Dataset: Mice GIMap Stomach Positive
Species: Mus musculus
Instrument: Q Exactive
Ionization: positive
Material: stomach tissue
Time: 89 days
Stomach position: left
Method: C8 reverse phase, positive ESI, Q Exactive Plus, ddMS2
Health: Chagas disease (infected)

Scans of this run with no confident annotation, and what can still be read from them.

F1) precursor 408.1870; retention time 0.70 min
{"mz": [56.0497, 70.0651, 84.0443, 84.0806, 85.0283, 86.0963, 101.0707, 102.0548, 103.0540, 104.0527, 110.0712, 120.0806, 130.0496, 133.0607, 136.0396, 136.0756, 147.0761, 166.0858, 185.0555, 217.0974, 244.0926, 261.1194, 262.1181, 276.0971, 310.0840, 374.1340, 391.1580, 408.1832], "intensity": [5, 20, 26, 10, 7, 6, 6, 4, 4, 6, 4, 100, 20, 4, 4, 5, 27, 6, 4, 7, 5, 7, 9, 6, 4, 4, 5, 12], "ann": ["C3H6N+", "C4H8N+", "C4H6NO+", "C5H10N+", "C4H5O2+", "C5H12N+", "C4H9N2O+", "C4H8NO2+", "", "", "C5H8N3+", "C8H10N+", "C5H8NO3+", "C4H9N2O3+", "C7H6NO2+", "C8H10NO+", "C5H11N2O3+", "C9H12NO2+", "", "C12H13N2O2+", "C9H14N3O5+", "C9H17N4O5+", "C13H16N3O3+", "C13H14N3O4+", "", "", "", "C18H26N5O6+ precursor"]}
Interpretation: [M+H]+ of C18H25N5O6; probably Phe-Asn-Gln, NC(=O)CCC(NC(=O)C(CC(N)=O)NC(=O)C(N)Cc1ccccc1)C(=O)O or a near isomer. Likely class: Polypeptides.
Chance of each structure for C18H25N5O6 [M+H]+: Phe-Asn-Gln, NC(=O)CCC(NC(=O)C(CC(N)=O)NC(=O)C(N)Cc1ccccc1)C(=O)O: 74%; other: 26%

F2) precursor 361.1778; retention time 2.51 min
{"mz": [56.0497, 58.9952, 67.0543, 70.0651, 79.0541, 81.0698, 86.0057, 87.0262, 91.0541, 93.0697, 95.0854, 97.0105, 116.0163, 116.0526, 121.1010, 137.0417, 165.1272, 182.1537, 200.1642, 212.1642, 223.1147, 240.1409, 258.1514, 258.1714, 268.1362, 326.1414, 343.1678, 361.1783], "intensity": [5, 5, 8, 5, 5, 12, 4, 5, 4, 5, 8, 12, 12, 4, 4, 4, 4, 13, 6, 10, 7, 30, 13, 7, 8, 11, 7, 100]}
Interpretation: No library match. Formula candidates: C16H29N2O5S+ (100% of fragment height). If right, neutral C16H28N2O5S, [M+H]+. Assuming C16H29N2O5S+: peaks explained: 343.1678 C16H27N2O4S+, 326.1414 C16H24NO4S+, 268.1362 C14H22NO2S+, 258.1514 C13H24NO2S+, 240.1409 C13H22NOS+, 223.1147 C13H19OS+, 212.1642 C12H22NO2+, 200.1642 C11H22NO2+, 182.1537 C11H20NO+, 165.1272 C11H17O+, 137.0417 C8H9S+, 121.1010 C9H13+, 116.0526 C5H10NS+, 116.0163 C4H6NOS+, 97.0105 C5H5S+, 95.0854 C7H11+, 93.0697 C7H9+, 91.0541 C7H7+, 87.0262 C4H7S+, 86.0057 C3H4NS+, 81.0698 C6H9+, 79.0541 C6H7+, 70.0651 C4H8N+, 67.0543 C5H7+, 58.9952 C2H3S+, 56.0497 C3H6N+. Neutral losses: H2O to 343.1678, H2O + NH3 to 326.1414.

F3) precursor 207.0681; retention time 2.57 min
{"mz": [55.0181, 91.0541, 115.0210, 119.0160, 119.0489, 143.0159, 147.0440, 175.0409, 207.0645], "intensity": [100, 7, 25, 8, 7, 70, 6, 13, 15], "ann": ["C3H3O+", "C7H7+", "C5H7OS+ (loss of C3H8O3)", "C4H7O2S+ (piece *SCCC(=O)OC)", "C8H7O+ (loss of H8O3S)", "C6H7O2S+ (loss of C2H8O2)", "", "", ""]}
Interpretation: Likely methyl 3-(3-methoxy-3-oxopropyl)sulfanylpropanoate, COC(=O)CCSCCC(=O)OC (C8H14O4S, [M+H]+).
Chance of each structure for C8H14O4S [M+H]+: methyl 3-(3-methoxy-3-oxopropyl)sulfanylpropanoate, COC(=O)CCSCCC(=O)OC: 71%; other: 29%

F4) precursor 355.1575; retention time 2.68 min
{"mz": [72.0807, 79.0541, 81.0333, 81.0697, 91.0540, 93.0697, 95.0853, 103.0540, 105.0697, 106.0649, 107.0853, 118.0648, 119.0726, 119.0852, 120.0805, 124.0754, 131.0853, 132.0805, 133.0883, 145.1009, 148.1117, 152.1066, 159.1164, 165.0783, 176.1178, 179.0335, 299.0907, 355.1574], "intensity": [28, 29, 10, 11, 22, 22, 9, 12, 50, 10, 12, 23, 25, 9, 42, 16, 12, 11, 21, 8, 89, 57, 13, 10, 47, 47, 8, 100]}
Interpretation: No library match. Formula candidates: C19H23N4OS+ (93% of fragment height). By mass alone: 159.1164 C12H15+, 152.1066 C9H14NO+, 148.1117 C10H14N+, 145.1009 C11H13+, 132.0805 C9H10N+, 131.0853 C10H11+, 124.0754 C7H10NO+, 120.0805 C8H10N+, 119.0852 C9H11+, 118.0648 C8H8N+, 107.0853 C8H11+, 106.0649 C7H8N+, 105.0697 C8H9+, 103.0540 C8H7+, 95.0853 C7H11+, 93.0697 C7H9+, 91.0540 C7H7+, 81.0697 C6H9+, 81.0333 C5H5O+, 79.0541 C6H7+, 72.0807 C4H10N+. Often a marker: 120.0805 (phenylalanine immonium), 91.0540 (benzyl or tropylium); isomers are possible.

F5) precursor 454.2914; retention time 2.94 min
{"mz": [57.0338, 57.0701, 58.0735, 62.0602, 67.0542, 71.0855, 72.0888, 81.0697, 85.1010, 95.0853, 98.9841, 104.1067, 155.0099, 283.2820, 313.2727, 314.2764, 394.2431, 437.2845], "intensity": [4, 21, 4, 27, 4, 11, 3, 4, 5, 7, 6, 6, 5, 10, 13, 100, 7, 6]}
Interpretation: Ion formula C21H45NO7P+; adduct and structure open.

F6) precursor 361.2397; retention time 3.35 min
{"mz": [55.0181, 57.0701, 67.0541, 71.0855, 81.0697, 89.0054, 91.0541, 95.0855, 115.0210, 119.0158, 143.0159, 175.0420, 343.2492], "intensity": [100, 9, 5, 5, 5, 15, 3, 4, 29, 3, 83, 17, 7], "ann": ["C3H3O+", "C4H9+", "C5H7+", "C5H11+", "C6H9+", "C3H5OS+", "", "C7H11+", "C5H7OS+", "", "C6H7O2S+", "C7H11O3S+", ""]}
Interpretation: Tentatively methyl 3-(3-dodecoxy-3-oxopropyl)sulfanylpropanoate, CCCCCCCCCCCCOC(=O)CCSCCC(=O)OC or a related isomer (C19H36O4S, [M+H]+). Likely class: Carboxylic acids and derivatives.
Chance of each structure for C19H36O4S [M+H]+: methyl 3-(3-dodecoxy-3-oxopropyl)sulfanylpropanoate, CCCCCCCCCCCCOC(=O)CCSCCC(=O)OC: 66%; other: 34%

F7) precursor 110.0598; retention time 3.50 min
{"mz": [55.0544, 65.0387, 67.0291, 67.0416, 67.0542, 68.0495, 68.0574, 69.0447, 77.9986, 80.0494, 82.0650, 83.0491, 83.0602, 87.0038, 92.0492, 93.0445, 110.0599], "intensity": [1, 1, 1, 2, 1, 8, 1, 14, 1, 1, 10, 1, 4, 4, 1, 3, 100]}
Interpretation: Ion formula C6H8NO+; adduct and structure open.

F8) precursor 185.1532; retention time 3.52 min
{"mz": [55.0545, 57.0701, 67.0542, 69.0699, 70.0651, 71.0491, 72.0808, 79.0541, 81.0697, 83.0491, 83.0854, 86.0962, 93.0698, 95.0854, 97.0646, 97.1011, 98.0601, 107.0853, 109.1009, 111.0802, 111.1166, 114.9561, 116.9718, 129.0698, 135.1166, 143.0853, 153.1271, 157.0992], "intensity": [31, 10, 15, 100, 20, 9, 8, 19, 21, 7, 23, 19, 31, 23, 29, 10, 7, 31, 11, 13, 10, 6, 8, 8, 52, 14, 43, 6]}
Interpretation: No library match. No confident formula. Neutral losses: CH4O to 153.1271. By mass alone: 153.1271 C10H17O+, 111.1166 C8H15+, 111.0802 C7H11O+, 109.1009 C8H13+, 97.1011 C7H13+, 97.0646 C6H9O+, 95.0854 C7H11+, 83.0854 C6H11+, 83.0491 C5H7O+, 81.0697 C6H9+, 71.0491 C4H7O+, 69.0699 C5H9+, 67.0542 C5H7+, 57.0701 C4H9+, 55.0545 C4H7+.

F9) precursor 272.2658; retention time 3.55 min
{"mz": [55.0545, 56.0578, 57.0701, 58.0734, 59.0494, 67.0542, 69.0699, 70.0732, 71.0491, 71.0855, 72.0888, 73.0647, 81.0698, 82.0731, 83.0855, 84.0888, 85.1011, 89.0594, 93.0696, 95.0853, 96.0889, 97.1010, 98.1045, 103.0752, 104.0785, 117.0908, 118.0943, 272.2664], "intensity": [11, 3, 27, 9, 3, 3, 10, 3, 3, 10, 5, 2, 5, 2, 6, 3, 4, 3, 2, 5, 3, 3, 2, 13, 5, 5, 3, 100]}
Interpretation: Ion C17H35O2+, likely [M+H]+ of C17H34O2; structure open. Likely class: Fatty Acyls. The selected precursor is its M+1 isotope peak.

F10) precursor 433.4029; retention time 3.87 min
{"mz": [53.0024, 55.0545, 57.0701, 69.0699, 71.0855, 81.0698, 83.0854, 85.1011, 97.1011, 111.0439, 111.1166, 112.9994, 139.0753, 151.0750, 167.0698, 433.4035], "intensity": [2, 3, 42, 4, 22, 1, 3, 9, 3, 16, 2, 2, 1, 4, 5, 100], "ann": ["C3HO+", "C4H7+", "C4H9+", "C5H9+", "C5H11+", "", "C6H11+", "C6H13+", "C7H13+", "C6H7O2+", "C8H15+", "", "", "C9H11O2+", "", "C29H53O2+ precursor"]}
Interpretation: Ion C29H53O2+, likely [M+H]+ of C29H52O2; structure open.
Chance of each structure for C29H52O2 [M+H]+: 5-Tricosyl-1,3-benzenediol, CCCCCCCCCCCCCCCCCCCCCCCc1cc(O)cc(O)c1: 30%; other: 70%

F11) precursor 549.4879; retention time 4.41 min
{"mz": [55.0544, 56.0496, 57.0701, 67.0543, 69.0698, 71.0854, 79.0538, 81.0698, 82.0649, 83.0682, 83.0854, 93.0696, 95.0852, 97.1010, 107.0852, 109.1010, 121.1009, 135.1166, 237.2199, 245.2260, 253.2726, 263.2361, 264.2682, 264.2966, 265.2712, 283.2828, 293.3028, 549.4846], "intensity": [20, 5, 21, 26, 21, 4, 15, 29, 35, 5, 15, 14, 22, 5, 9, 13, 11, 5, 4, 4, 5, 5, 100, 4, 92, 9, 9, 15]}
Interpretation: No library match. No confident formula. By mass alone: 121.1009 C9H13+, 109.1010 C8H13+, 107.0852 C8H11+, 95.0852 C7H11+, 93.0696 C7H9+, 83.0854 C6H11+, 82.0649 C5H8N+, 81.0698 C6H9+, 79.0538 C6H7+, 69.0698 C5H9+, 67.0543 C5H7+, 57.0701 C4H9+, 56.0496 C3H6N+, 55.0544 C4H7+.

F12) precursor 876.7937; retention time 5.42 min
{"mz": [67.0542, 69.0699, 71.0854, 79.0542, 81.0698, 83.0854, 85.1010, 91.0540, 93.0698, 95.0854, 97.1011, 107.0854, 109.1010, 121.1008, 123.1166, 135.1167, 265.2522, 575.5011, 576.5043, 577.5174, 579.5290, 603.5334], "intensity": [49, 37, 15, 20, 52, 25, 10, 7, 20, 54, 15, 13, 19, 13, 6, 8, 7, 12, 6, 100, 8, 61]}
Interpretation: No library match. No confident formula. By mass alone: 135.1167 C10H15+, 123.1166 C9H15+, 121.1008 C9H13+, 109.1010 C8H13+, 107.0854 C8H11+, 97.1011 C7H13+, 95.0854 C7H11+, 93.0698 C7H9+, 91.0540 C7H7+, 85.1010 C6H13+, 83.0854 C6H11+, 81.0698 C6H9+, 79.0542 C6H7+, 71.0854 C5H11+, 69.0699 C5H9+, 67.0542 C5H7+.

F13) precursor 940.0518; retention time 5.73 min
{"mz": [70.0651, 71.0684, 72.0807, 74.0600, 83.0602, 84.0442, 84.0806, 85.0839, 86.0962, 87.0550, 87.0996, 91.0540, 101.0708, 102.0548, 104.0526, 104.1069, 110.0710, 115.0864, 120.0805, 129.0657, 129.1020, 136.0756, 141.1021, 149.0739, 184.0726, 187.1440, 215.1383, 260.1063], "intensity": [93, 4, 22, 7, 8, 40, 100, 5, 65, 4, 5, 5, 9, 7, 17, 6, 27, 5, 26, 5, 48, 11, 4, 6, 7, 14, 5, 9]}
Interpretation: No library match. No confident formula. By mass alone: 136.0756 C8H10NO+, 129.1020 C6H13N2O+, 129.0657 C5H9N2O2+, 120.0805 C8H10N+, 110.0710 C5H8N3+, 104.1069 C5H14NO+, 102.0548 C4H8NO2+, 101.0708 C4H9N2O+, 86.0962 C5H12N+, 84.0806 C5H10N+, 84.0442 C4H6NO+, 83.0602 C4H7N2+, 74.0600 C3H8NO+, 72.0807 C4H10N+, 70.0651 C4H8N+. Often a marker: 120.0805 (phenylalanine immonium), 110.0710 (histidine immonium), 84.0806 (lysine or pipecolate immonium); isomers are possible.
